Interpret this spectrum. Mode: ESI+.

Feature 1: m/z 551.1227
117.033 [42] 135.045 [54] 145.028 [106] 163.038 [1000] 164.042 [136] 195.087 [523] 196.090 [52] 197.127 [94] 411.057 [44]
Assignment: Unknown. Elutes at 1.6 min.

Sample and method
Species: Coffea arabica
Acquired on: maXis
Study design: Coffee products (ground, whole-bean and brewed) were profiled by untargeted LC-MS/MS as part of a food metabolomics class project. The design compares solid coffee extracts with brewed liquid coffee extracts across commercial products.
Coffee form: ground
Material: brewed liquid coffee
Latitude and longitude as deposited: 32.87 N, 117.23 W
Method: C18 reverse phase UHPLC, maXis Impact HD, ESI positive
Extract: ethanol-water (9:1)
Data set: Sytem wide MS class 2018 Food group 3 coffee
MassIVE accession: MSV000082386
